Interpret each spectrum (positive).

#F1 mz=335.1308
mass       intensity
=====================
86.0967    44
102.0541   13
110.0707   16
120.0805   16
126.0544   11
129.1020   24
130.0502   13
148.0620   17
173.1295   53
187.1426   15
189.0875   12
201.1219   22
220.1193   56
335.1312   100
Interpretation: By mass alone: 102.0541 C4H8NO2+, 86.0967 C5H12N+. Often a marker: 86.0967 (leucine or isoleucine immonium); isomers are possible. No confident formula. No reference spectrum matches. Elutes at 0.4 min.

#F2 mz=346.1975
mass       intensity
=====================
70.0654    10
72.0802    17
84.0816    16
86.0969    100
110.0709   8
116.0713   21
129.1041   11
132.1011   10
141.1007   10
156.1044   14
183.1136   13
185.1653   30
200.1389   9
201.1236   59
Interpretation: By mass alone: 116.0713 C5H10NO2+, 86.0969 C5H12N+, 72.0802 C4H10N+. Often a marker: 86.0969 (leucine or isoleucine immonium); isomers are possible. Ranked ion formulas (unconfirmed): C15H28N3O6+ (84% of fragment height). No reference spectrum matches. Elutes at 0.6 min.

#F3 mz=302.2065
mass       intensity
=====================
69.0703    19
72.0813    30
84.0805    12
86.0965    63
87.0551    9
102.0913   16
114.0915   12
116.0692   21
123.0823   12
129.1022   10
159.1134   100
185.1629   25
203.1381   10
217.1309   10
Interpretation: Main product ions: 159.1134 C7H15N2O2+, 86.0965 C5H12N+. C14H28N3O4+; most likely C14H27N3O4 as [M+H]+. No structure assigned. Elutes at 0.9 min.
Ranked candidates for C14H27N3O4 [M+H]+: 10% Val-Ile-Ala, CCC(C)C(NC(=O)C(N)C(C)C)C(=O)NC(C)C(=O)O; 10% Leu-Val-Ala, CC(C)CC(N)C(=O)NC(C(=O)NC(C)C(=O)O)C(C)C; 9% Ile-Val-Ala, CCC(C)C(N)C(=O)NC(C(=O)NC(C)C(=O)O)C(C)C; 8% Leu-Ala-Val, CC(C)CC(N)C(=O)NC(C)C(=O)NC(C(=O)O)C(C)C; 4% Ile-Ala-Val, CCC(C)C(N)C(=O)NC(C)C(=O)NC(C(=O)O)C(C)C; 59% none of these

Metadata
Sample origin: Homo sapiens
Instrument: maXis
Sample metadata: extract: 90% ethanol, resuspended in 50% methanol; material: feces (swab extract); method: C18 RP-UHPLC, positive ESI, Bruker maXis Impact HD
Data set: feeding study
